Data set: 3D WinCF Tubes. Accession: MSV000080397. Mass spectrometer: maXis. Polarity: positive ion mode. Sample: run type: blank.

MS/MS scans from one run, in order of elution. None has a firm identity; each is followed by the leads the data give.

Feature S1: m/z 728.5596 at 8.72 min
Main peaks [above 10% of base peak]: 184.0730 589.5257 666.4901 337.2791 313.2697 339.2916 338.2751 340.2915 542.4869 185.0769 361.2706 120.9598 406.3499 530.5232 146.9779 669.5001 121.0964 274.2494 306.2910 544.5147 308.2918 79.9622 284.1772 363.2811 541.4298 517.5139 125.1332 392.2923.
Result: Best ion formula, uncertain: C41H79NO7P+.

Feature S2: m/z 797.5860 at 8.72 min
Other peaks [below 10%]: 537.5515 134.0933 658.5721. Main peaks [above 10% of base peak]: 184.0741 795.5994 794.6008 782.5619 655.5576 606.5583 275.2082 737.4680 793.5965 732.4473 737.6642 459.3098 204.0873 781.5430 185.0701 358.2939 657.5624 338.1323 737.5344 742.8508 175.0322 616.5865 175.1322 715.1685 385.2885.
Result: Best ion formula, uncertain: C45H83NO8P+.

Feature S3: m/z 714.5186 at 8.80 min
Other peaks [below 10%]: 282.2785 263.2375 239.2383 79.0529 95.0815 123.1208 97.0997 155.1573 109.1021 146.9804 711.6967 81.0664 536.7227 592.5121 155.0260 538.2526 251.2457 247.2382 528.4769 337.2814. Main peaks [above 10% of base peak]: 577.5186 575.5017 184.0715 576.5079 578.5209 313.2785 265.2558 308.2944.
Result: Small ions: 109.1021 C8H13+, 97.0997 C7H13+. No confident formula. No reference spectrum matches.

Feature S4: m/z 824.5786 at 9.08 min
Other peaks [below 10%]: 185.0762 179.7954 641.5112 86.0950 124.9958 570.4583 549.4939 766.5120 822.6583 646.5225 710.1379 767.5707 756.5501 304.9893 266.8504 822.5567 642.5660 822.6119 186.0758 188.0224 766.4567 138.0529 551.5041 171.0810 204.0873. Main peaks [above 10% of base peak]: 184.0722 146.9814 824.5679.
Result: Ion C46H83NO9P+, likely [M+H]+ of C46H82NO9P; structure open. Class: Glycerophospholipids. Estimated probability 0.84.
Peak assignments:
  86.0950 C5H12N+
  171.0810 C12H11O+
  204.0873 C8H14NO5+
  549.4939 C32H70O4P+
  570.4583 C33H65NO4P+
  756.5501 C42H79NO8P+ loss of C4H4O
  824.5679 C46H83NO9P+ precursor

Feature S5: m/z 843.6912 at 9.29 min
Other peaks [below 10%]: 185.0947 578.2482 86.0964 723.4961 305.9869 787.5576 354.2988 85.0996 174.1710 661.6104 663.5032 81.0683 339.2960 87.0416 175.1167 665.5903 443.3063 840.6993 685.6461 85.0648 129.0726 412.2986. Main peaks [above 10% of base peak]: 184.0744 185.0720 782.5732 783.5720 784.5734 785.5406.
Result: Tentatively the lipid PC O-40:3 (C48H92NO7P, [M+NH4]+). This scan alone may not settle the call. Estimated probability 0.62.
Peak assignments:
  81.0683 C6H9+
  85.0648 C5H9O+
  85.0996 C6H13+
  86.0964 C5H12N+
  354.2988 C21H40NO3+
  663.5032 C35H72N2O7P+

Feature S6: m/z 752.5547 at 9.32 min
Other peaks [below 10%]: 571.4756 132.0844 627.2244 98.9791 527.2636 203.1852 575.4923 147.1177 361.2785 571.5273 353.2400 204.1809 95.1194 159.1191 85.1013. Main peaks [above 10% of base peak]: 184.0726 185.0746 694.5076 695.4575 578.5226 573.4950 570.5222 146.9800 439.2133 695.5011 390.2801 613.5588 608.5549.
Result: Best ion formula, uncertain: C43H79NO7P+. Estimated probability 0.57.
Peak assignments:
  85.1013 C6H13+
  147.1177 C11H15+
  390.2801 C27H36NO+
  570.5222 C38H68NO2+
  695.5011 C40H72O7P+ loss of C3H7N

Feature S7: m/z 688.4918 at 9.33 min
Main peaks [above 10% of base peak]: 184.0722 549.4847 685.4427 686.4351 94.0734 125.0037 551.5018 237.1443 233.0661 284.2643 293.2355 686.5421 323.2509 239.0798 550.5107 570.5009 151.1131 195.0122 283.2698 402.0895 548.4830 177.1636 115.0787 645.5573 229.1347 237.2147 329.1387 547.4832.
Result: Best ion formula, uncertain: C37H71NO8P+. Estimated probability 0.74.
Peak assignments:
  177.1636 C13H21+
  329.1387 C19H21O5+
  547.4832 C32H68O4P+
  549.4847 C35H65O4+
  551.5018 C35H67O4+
  570.5009 C34H69NO3P+

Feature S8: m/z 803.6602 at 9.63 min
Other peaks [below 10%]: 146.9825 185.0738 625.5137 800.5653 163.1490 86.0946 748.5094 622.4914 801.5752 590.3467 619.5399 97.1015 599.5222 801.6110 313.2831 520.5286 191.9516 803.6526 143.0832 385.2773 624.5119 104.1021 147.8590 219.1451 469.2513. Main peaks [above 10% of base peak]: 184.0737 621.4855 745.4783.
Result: Best ion formula, uncertain: C45H92N2O7P+. Estimated probability 0.74.
Peak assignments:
  146.9825 C4H4O4P+
  163.1490 C12H19+
  621.4855 C34H70O7P+
  803.6526 C45H92N2O7P+ precursor

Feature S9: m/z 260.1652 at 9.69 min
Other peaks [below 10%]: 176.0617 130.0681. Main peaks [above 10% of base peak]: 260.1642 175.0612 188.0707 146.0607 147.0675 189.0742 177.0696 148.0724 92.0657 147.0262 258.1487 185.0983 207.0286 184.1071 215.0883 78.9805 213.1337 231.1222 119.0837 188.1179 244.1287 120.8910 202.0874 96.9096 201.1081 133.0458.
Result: Ion C16H22NO2+, likely [M+H]+ of C16H21NO2; structure open.

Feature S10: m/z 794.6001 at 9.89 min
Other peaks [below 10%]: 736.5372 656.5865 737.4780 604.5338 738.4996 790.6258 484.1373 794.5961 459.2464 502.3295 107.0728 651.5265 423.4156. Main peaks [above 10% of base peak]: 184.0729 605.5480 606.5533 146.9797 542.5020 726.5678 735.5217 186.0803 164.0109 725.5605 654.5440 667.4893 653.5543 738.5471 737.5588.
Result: Tentatively the lipid PC O-38:5 (C46H84NO7P, [M+H]+). This scan alone may not settle the call. Estimated probability 0.66.
Peak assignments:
  164.0109 C4H7NO4P+
  423.4156 C28H55O2+
  459.2464 C23H40O7P+
  502.3295 C26H49NO6P+
  605.5480 C39H73O4+
  738.5471 C42H77NO7P+ loss of C4H8
  794.5961 C46H85NO7P+ precursor

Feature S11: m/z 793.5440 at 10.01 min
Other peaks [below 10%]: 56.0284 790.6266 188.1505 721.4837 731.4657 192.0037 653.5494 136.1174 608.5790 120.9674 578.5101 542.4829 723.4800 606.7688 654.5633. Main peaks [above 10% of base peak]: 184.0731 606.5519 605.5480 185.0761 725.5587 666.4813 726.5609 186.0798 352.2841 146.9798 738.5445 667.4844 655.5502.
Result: Best ion formula, uncertain: C44H78N2O8P+. Estimated probability 0.57.
Peak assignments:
  120.9674 C2H2O4P+
  192.0037 C5H7NO5P+
  352.2841 C21H38NO3+
  578.5101 C36H68NO4+
  608.5790 C42H74NO+
  666.4813 C38H69NO6P+
  723.4800 C43H68N2O5P+ loss of CH10O3
  738.5445 C42H77NO7P+ loss of C2HNO

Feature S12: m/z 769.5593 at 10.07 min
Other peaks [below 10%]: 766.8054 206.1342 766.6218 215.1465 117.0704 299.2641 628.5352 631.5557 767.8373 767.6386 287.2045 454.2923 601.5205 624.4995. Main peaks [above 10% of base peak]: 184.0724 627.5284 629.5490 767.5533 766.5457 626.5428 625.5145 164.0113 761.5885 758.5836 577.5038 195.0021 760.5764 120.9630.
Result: Best ion formula, uncertain: C43H79NO8P+. The selected precursor is its M+1 isotope peak. Estimated probability 0.63.

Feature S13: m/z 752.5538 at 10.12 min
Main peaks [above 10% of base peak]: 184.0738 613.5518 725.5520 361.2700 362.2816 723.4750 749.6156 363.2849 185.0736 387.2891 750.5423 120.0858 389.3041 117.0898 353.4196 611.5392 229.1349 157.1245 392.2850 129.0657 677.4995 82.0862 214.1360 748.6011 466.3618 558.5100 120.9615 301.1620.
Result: Best ion formula, uncertain: C43H79NO7P+. This scan alone may not settle the call. Estimated probability 0.72.
Peak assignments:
  117.0898 C6H13O2+
  361.2700 C23H37O3+
  363.2849 C23H39O3+
  387.2891 C25H39O3+
  389.3041 C25H41O3+
  466.3618 C24H53NO5P+
  611.5392 C41H71O3+
  613.5518 C41H73O3+

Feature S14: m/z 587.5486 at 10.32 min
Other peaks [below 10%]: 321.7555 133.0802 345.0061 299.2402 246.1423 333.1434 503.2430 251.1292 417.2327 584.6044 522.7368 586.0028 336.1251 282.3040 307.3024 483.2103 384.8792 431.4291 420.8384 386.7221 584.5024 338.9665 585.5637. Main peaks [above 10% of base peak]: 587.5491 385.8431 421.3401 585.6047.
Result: Composition C36H72N2NaO2+; not identified further. Another ion of the same compound would help confirm this.

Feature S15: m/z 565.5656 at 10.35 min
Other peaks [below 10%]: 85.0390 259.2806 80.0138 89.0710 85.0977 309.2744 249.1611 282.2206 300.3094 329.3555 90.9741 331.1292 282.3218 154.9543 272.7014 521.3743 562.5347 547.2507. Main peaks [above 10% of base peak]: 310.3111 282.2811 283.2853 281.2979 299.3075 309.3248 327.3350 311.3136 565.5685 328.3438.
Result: Likely N-[2-(hexadecanoylamino)ethyl]octadecanamide, CCCCCCCCCCCCCCCCCC(=O)NCCNC(=O)CCCCCCCCCCCCCCC or a close isomer (C36H72N2O2, [M+H]+). Estimated probability 0.70.
Peak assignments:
  80.0138 C4H2NO+
  85.0390 C3H5N2O+
  89.0710 C3H9N2O+
  309.3248 C20H41N2+
  310.3111 C20H40NO+
  327.3350 C20H43N2O+
  565.5685 C36H73N2O2+ precursor
Candidates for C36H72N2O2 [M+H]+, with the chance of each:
  N-[2-(hexadecanoylamino)ethyl]octadecanamide, CCCCCCCCCCCCCCCCCC(=O)NCCNC(=O)CCCCCCCCCCCCCCC 0.70
  none of these 0.30

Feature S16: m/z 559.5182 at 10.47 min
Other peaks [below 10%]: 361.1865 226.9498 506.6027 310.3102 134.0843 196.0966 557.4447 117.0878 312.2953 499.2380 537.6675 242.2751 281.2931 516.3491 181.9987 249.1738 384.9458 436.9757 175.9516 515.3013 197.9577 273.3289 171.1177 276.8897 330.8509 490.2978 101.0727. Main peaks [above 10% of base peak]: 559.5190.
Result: Best ion formula, uncertain: C34H68N2NaO2+. Another ion of the same compound would help confirm this.

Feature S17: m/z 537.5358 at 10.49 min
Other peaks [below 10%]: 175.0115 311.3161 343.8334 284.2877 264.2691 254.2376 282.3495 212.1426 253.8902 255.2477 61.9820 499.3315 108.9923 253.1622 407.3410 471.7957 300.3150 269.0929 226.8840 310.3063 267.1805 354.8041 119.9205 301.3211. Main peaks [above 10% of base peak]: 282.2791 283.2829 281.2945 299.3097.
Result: [M+H]+ of C34H68N2O2; a weak lead is N-[2-(hexadecanoylamino)ethyl]hexadecanamide, CCCCCCCCCCCCCCCC(=O)NCCNC(=O)CCCCCCCCCCCCCCC or something close to it. Estimated probability 0.68.
Peak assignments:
  264.2691 C18H34N+
  281.2945 C18H37N2+
  282.2791 C18H36NO+
Candidates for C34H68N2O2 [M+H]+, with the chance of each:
  N-[2-(hexadecanoylamino)ethyl]hexadecanamide, CCCCCCCCCCCCCCCC(=O)NCCNC(=O)CCCCCCCCCCCCCCC 0.68
  none of these 0.32

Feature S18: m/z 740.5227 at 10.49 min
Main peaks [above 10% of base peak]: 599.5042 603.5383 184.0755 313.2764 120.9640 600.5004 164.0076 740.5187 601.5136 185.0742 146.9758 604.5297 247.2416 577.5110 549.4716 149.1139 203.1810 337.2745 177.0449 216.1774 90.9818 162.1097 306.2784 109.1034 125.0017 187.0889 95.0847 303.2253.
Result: Best ion formula, uncertain: C41H75NO8P+. Class: Glycerophospholipids. Estimated probability 0.81.
Peak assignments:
  95.0847 C7H11+
  247.2416 C18H31+
  306.2784 C20H36NO+
  337.2745 C21H37O3+
  599.5042 C39H67O4+
  604.5297 C38H70NO4+
  740.5187 C41H75NO8P+ precursor

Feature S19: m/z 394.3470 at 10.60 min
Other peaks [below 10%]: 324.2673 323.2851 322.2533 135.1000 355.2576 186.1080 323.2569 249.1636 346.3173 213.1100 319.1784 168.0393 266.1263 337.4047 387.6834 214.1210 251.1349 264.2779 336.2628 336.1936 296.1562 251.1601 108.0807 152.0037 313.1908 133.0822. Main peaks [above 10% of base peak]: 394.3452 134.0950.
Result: [M+H]+ of C28H43N; a weak lead is DODPA, CC(C)(C)CC(C)(C)c1ccc(Nc2ccc(C(C)(C)CC(C)(C)C)cc2)cc1 or something close to it. Class: Benzene and substituted derivatives. Estimated probability 0.57.
Peak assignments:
  108.0807 C7H10N+
  134.0950 C9H12N+
  322.2533 C23H32N+ loss of C5H12
  324.2673 C23H34N+ loss of C5H10
  394.3452 C28H44N+ precursor
Candidates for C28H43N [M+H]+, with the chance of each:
  DODPA, CC(C)(C)CC(C)(C)c1ccc(Nc2ccc(C(C)(C)CC(C)(C)C)cc2)cc1 0.43
  none of these 0.57
